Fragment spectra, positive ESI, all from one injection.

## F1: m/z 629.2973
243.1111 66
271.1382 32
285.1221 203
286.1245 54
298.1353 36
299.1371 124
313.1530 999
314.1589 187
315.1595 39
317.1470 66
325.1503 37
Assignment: Best ion formula, uncertain: C35H41N4O7+. Class: Tetrapyrroles and derivatives. Estimated probability 0.69. Retention 5.6 min.

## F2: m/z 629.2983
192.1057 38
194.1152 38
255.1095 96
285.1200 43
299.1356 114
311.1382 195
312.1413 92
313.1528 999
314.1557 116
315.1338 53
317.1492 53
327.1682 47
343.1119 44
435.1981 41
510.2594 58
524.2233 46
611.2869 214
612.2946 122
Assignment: Precursor loses H2O to 611.2869. Retention 6.0 min.

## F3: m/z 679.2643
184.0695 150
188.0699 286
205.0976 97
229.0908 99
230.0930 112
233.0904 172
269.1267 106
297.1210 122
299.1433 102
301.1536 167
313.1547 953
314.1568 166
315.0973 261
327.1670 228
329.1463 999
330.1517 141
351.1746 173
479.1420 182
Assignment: Unassigned. Retention 6.0 min.

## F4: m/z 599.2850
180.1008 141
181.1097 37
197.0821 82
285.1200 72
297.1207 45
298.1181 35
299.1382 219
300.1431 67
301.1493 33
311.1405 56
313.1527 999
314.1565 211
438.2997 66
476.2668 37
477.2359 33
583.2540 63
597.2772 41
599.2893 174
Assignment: C34H39N4O6+; most likely C34H38N4O6 as [M+H]+. No structure assigned. Estimated probability 0.73. Retention 5.3 min.
Candidates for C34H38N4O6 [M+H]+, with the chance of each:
  15% COc1cc(-c2ccc(N(C)CCN(C)c3ccc(-c4cc(OC)c(C(C)=O)c(OC)c4)nc3)cn2)cc(OC)c1C(C)=O
  9% C=CC1=C(C)C(=O)NC1=CC1=NC(C(C)c2[nH]c(C=C3NC(=O)C(C)=C3C=C)c(C)c2CCC(=O)O)C(CCC(=O)O)=C1C
  76% something else

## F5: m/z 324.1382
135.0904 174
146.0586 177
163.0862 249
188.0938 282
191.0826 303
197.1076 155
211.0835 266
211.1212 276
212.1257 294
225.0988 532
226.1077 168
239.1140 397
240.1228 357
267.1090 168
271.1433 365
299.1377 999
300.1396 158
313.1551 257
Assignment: Likely calcium adduct ion: CaC16H27NOCl+. Estimated probability 0.65. Retention 5.6 min.

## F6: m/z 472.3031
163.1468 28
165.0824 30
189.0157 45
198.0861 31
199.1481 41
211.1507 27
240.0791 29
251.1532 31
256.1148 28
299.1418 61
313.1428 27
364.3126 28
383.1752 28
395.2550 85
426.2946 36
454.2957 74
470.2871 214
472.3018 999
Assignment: Precursor loses CH2O2 to 426.2946. Best ion formula, uncertain: C26H43NNaO5+. Retention 5.3 min.

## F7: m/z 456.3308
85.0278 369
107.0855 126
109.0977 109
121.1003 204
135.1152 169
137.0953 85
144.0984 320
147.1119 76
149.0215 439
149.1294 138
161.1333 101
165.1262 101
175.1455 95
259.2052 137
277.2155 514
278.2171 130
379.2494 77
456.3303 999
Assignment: Best ion formula, uncertain: C25H46NO6+. Estimated probability 0.80. Retention 5.4 min.

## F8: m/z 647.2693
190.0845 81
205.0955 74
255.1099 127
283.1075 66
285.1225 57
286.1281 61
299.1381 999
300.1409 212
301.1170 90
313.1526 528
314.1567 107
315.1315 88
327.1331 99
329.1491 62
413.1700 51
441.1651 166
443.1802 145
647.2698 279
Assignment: Tentative formulas, best first: C34H39N4O9+ 0.13. Retention 5.5 min.

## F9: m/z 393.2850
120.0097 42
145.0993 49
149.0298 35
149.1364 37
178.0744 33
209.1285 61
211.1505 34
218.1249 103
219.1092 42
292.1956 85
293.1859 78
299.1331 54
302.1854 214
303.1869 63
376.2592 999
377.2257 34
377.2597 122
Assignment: Precursor loses NH3 to 376.2592. Tentatively CC(C)(C)C(=O)Nc1cc(NC(=O)C(C)(C)C)cc(NC(=O)C(C)(C)C)c1 (C21H33N3O3, [M+NH4]+). Class: Benzene and substituted derivatives. Estimated probability 0.65. Retention 5.5 min.
Candidates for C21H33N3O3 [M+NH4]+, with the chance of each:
  65% CC(C)(C)C(=O)Nc1cc(NC(=O)C(C)(C)C)cc(NC(=O)C(C)(C)C)c1
  5% N-[3,5-bis(2-methylbutanoylamino)phenyl]-2-methylbutanamide, CCC(C)C(=O)Nc1cc(NC(=O)C(C)CC)cc(NC(=O)C(C)CC)c1
  30% something else

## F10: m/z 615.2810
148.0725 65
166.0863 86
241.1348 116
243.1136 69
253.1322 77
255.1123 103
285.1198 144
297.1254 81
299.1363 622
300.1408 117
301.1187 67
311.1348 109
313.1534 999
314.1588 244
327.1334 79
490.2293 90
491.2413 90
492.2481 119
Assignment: Best ion formula, uncertain: C34H39N4O7+. Estimated probability 0.61. Retention 5.7 min.

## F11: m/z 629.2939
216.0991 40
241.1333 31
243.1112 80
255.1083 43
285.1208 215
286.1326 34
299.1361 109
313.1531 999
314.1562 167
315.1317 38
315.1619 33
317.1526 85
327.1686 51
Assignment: Best ion formula, uncertain: C35H41N4O7+. Class: Tetrapyrroles and derivatives. Estimated probability 0.69. Retention 5.8 min.

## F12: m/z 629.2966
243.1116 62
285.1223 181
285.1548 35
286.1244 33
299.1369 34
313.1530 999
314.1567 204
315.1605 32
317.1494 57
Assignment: Best ion formula, uncertain: C35H41N4O7+. Estimated probability 0.69. Retention 6.1 min.

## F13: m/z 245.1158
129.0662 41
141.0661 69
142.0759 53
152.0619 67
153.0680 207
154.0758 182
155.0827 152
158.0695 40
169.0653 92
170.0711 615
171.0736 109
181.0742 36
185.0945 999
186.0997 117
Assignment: Precursor loses C2H4O2 to 185.0945. Likely methyl (2S)-2-(6-methoxynaphthalen-2-yl)propanoate, COC(=O)C(C)c1ccc2cc(OC)ccc2c1 (C15H16O3, [M+H]+). Class: Naphthalenes. Estimated probability 0.73. Retention 5.9 min.
Candidates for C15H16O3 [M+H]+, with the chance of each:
  73% methyl (2S)-2-(6-methoxynaphthalen-2-yl)propanoate, COC(=O)C(C)c1ccc2cc(OC)ccc2c1
  27% something else

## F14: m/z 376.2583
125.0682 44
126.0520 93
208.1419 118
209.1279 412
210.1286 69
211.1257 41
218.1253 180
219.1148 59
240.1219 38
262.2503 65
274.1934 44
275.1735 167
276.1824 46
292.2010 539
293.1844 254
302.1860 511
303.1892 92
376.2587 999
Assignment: Tentatively CC(C)(C)C(=O)Nc1cc(NC(=O)C(C)(C)C)cc(NC(=O)C(C)(C)C)c1 (C21H33N3O3, [M+H]+). Class: Benzene and substituted derivatives. Estimated probability 0.70. Retention 5.5 min.
Candidates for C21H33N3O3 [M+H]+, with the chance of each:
  70% CC(C)(C)C(=O)Nc1cc(NC(=O)C(C)(C)C)cc(NC(=O)C(C)(C)C)c1
  30% something else

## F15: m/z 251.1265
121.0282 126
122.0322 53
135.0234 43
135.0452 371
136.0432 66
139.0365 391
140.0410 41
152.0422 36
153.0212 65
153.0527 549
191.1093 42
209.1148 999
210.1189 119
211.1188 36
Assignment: Precursor loses C2H2O to 209.1148. C14H19O4+; most likely C14H18O4 as [M+H]+. No structure assigned. Estimated probability 0.79. Retention 5.4 min.

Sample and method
Organism: Homo sapiens
Mass spectrometer: maXis
Sample metadata: material: plasma
Dataset: S aureus infection biomarkers
Tags: GNPS, Metabolomics, plasma, human
Repository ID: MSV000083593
